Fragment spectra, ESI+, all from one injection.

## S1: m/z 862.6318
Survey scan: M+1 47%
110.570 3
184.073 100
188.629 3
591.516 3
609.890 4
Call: Likely formula C50H88NO8P ([M+H]+, ion C50H89NO8P+). Likely class: Glycerophospholipids. Confidence 0.86. Observed at 861 s. CE 30.
Fragment ions: 184.073 = C5H15NO4P+

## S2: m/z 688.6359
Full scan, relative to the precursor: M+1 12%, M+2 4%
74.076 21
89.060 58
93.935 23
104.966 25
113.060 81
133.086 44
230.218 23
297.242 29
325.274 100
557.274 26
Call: Low-mass fragments fit 133.086 C6H13O3+, 113.060 C6H9O2+, 89.060 C4H9O2+. Often a marker: 133.086 (polyethylene glycol unit), 89.060 (polyethylene glycol unit); isomers are possible. No formula scored well. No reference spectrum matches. Observed at 861 s. CE 30.

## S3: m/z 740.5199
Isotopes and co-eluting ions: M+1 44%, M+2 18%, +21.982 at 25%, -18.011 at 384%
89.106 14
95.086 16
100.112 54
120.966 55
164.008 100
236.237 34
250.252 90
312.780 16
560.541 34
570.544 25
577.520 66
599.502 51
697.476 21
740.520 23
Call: A weak lead: PE 34:1, C39H76NO8P, [M+Na]+. Confidence 0.68. Observed at 863 s. CE 30.
Fragment ions: 740.520 = C39H76NNaO8P+ (precursor) | 697.476 = C37H71NaO8P+ (C2H5N lost) | 570.544 = C35H72NO4+ | 250.252 = C17H32N+ | 236.237 = C16H30N+ | 164.008 = C2H8NNaO4P+ | 100.112 = C6H14N+ | 95.086 = C7H11+

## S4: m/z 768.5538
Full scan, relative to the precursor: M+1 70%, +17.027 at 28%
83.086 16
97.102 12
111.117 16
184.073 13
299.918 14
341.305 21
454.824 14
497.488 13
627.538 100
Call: Ion formula C43H79NO8P+; adduct and structure open. Observed at 865 s. CE 30.

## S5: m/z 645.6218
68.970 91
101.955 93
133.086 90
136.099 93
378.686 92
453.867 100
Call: Likely inorganic or metal-containing ion. Confidence 0.65. The spectrum may be mixed. Observed at 866 s. CE 30.

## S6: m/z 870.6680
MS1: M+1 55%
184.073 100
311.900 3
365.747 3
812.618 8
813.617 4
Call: Best ion formula, uncertain: C46H94N3NaO8P+. This ion alone may not settle the call. Confidence 0.62. Observed at 870 s. CE 30.

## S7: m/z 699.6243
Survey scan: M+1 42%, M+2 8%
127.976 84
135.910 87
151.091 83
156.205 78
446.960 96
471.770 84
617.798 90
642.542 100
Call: Likely inorganic or metal-containing ion. Confidence 0.65. Observed at 871 s. CE 30.

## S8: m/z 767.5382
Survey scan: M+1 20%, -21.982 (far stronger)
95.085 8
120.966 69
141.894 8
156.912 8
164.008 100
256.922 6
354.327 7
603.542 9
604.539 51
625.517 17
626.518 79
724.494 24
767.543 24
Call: Losses from the precursor: C2H8NO4P to 626.518. Low-mass fragments fit 95.085 C7H11+. No formula scored well. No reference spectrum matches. Observed at 873 s. CE 30.

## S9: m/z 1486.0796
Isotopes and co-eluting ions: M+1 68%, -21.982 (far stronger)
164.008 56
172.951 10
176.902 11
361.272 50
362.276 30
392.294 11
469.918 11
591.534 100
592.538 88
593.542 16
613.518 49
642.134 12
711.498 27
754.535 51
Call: Best ion formula, uncertain: C80H156N2NaO16P2+. This ion alone may not settle the call. Some main peaks are unassigned, so the spectrum may be mixed. Observed at 881 s. CE 30.

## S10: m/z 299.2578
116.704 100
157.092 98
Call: Best ion formula, uncertain: C18H35O3+. Possibly formed in the source. Some main peaks are unassigned, so the spectrum may be mixed. The spectrum may be mixed. Observed at 887 s. CE 30.

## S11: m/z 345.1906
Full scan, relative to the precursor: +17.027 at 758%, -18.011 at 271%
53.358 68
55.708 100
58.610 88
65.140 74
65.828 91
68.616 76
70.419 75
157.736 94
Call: Best ion formula, uncertain: C17H29O7+. This ion alone may not settle the call. Some main peaks are unassigned, so the spectrum may be mixed. Observed at 888 s. CE 30.

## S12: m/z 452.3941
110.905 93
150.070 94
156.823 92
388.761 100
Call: Ion formula C24H54NO6+; adduct and structure open. A better scan would help confirm this. Some main peaks are unassigned, so the spectrum may be mixed. The spectrum may be mixed. Observed at 889 s. CE 30.

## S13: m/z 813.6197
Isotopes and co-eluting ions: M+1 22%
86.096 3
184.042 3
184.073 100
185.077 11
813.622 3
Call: Lipid PC 38:3 (C46H86NO8P, [M+H]+); chains and positions are not fixed. The selected precursor is its M+1 isotope peak. Confidence 0.92. Observed at 893 s. CE 30.

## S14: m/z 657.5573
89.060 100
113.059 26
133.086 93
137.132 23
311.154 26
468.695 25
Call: Low-mass fragments fit 137.132 C10H17+, 133.086 C6H13O3+, 113.059 C6H9O2+, 89.060 C4H9O2+. Often a marker: 133.086 (polyethylene glycol unit), 89.060 (polyethylene glycol unit); isomers are possible. No formula scored well. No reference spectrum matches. The spectrum may be mixed. Observed at 898 s. CE 30.

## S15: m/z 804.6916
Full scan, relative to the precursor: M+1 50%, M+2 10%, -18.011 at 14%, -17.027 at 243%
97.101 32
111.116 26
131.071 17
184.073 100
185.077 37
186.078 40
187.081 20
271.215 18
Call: Low-mass fragments fit 111.116 C8H15+, 97.101 C7H13+. No formula scored well. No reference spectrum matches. Observed at 899 s. CE 30.

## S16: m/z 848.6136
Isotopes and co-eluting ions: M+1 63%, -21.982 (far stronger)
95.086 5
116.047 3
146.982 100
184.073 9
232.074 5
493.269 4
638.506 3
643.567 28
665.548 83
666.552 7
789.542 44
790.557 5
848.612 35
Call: Best ion formula, uncertain: C47H88NNaO8P+. Observed at 905 s. CE 30.
Fragment ions: 848.612 = C47H88NNaO8P+ (precursor) | 643.567 = C45H73NO+• | 232.074 = C16H10NO+ | 146.982 = C2H5NaO4P+ | 95.086 = C7H11+

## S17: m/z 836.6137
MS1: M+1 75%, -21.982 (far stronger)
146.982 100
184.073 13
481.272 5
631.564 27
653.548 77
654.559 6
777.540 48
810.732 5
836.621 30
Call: Probably PC 38:2, C46H88NO8P, as [M+Na]+. This ion alone may not settle the call. Confidence 0.89. Observed at 905 s. CE 30.
Fragment ions: 836.621 = C46H88NNaO8P+ (precursor) | 777.540 = C43H79NaO8P+ (C3H9N lost) | 631.564 = C41H75O4+ | 146.982 = C2H5NaO4P+

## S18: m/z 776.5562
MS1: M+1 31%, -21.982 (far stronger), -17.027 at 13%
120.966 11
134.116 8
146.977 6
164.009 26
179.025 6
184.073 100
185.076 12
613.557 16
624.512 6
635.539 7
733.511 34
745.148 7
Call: Best ion formula, uncertain: C43H80NNaO7P+. Likely class: Glycerophospholipids. This ion alone may not settle the call. Confidence 0.73. Observed at 908 s. CE 30.
Fragment ions: 733.511 = C41H75NaO7P+ (C2H5N lost) | 164.009 = C2H8NNaO4P+

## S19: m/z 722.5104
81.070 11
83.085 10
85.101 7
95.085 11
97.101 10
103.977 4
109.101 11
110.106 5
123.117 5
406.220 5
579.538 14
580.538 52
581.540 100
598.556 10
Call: Low-mass fragments fit 123.117 C9H15+, 109.101 C8H13+, 97.101 C7H13+, 95.085 C7H11+, 85.101 C6H13+, 83.085 C6H11+, 81.070 C6H9+. No formula scored well. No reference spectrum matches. The spectrum may be mixed. Observed at 911 s. CE 30.

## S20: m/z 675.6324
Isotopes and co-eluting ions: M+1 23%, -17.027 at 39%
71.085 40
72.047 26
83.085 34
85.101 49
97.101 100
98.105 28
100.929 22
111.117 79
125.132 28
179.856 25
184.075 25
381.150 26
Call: Low-mass fragments fit 125.132 C9H17+, 111.117 C8H15+, 97.101 C7H13+, 85.101 C6H13+, 83.085 C6H11+, 71.085 C5H11+. No formula scored well. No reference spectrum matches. Observed at 912 s. CE 30.

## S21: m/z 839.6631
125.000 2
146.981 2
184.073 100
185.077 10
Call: Probably PC O-40:5, C48H88NO7P, as [M+NH4]+. Confidence 0.75. The spectrum may be mixed. Observed at 914 s. CE 30.
Fragment ions: 184.073 = C5H15NO4P+

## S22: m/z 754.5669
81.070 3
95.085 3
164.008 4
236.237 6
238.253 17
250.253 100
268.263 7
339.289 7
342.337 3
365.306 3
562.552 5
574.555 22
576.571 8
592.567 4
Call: Candidate ion formulas, none certain: C39H80NO12+ 0.54. Under C39H80NO12+: assigned ions: 574.555 C38H72NO2+, 339.289 C21H39O3+, 268.263 C17H34NO+, 250.253 C17H32N+, 238.253 C16H32N+, 236.237 C16H30N+. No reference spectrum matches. Observed at 918 s. CE 30.

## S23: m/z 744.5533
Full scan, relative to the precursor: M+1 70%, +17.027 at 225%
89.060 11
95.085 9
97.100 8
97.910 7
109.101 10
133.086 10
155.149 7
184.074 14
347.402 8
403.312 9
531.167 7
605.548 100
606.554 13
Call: Best ion formula, uncertain: C41H79NO8P+. Confidence 0.77. Observed at 921 s. CE 30.
Fragment ions: 605.548 = C39H73O4+ | 184.074 = C5H15NO4P+ | 109.101 = C8H13+ | 97.100 = C7H13+ | 95.085 = C7H11+

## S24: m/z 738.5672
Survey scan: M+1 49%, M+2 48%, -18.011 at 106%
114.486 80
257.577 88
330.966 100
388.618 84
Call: Ion formula C46H76NO6+; adduct and structure open. A better scan would help confirm this. Some main peaks are unassigned, so the spectrum may be mixed. Observed at 922 s. CE 30.

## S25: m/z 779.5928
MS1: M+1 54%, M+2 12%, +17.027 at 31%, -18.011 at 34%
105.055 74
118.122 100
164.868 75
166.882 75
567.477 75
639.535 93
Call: Best ion formula, uncertain: C48H79N2O6+. This ion alone may not settle the call. Confidence 0.55. Observed at 929 s. CE 30.
Fragment ions: 639.535 = C42H71O4+ | 567.477 = C38H63O3+ | 118.122 = C6H16NO+ | 105.055 = C4H9O3+

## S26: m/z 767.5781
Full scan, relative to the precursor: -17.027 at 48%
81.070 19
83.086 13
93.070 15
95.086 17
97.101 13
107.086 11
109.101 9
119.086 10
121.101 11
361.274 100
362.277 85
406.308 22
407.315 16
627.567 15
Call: Best ion formula, uncertain: C44H81NO7P+. The selected precursor is its M+1 isotope peak. Confidence 0.73. Observed at 937 s. CE 30.

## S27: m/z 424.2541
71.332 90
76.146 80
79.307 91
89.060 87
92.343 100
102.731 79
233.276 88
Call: Best ion formula, uncertain: C19H38NO9+. This ion alone may not settle the call. Some main peaks are unassigned, so the spectrum may be mixed. The spectrum may be mixed. Observed at 937 s. CE 30.

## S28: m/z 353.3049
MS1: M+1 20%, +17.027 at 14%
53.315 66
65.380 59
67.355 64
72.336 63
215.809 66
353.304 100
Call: Best ion formula, uncertain: C22H41O3+. A better scan would help confirm this. Some main peaks are unassigned, so the spectrum may be mixed. Observed at 946 s. CE 30.

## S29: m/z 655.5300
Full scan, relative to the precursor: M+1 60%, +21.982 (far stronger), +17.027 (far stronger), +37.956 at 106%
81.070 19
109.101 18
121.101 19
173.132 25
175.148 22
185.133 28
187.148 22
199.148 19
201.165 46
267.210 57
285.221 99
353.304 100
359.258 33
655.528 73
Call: Best ion formula, uncertain: C42H71O5+. Observed at 946 s. CE 30.
Fragment ions: 655.528 = C42H71O5+ (precursor) | 359.258 = C23H35O3+ | 353.304 = C22H41O3+ | 285.221 = C20H29O+ | 267.210 = C20H27+ | 199.148 = C15H19+ | 187.148 = C14H19+ | 185.133 = C14H17+ | 175.148 = C13H19+ | 173.132 = C13H17+ | 121.101 = C9H13+ | 109.101 = C8H13+ | 81.070 = C6H9+

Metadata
Organism or sample type: Caenorhabditis elegans
Instrument: Thermo Orbitrap ID-X Tribrid
Medium: NGM plates with OP50, 51 mM NaCl
Method: positive mode lipidomics, C18
Time: day 1 adult
Material: whole worms (day 1 adults)
Genotype: wild type
This injection: sample source: C.Elegans tissue
Title: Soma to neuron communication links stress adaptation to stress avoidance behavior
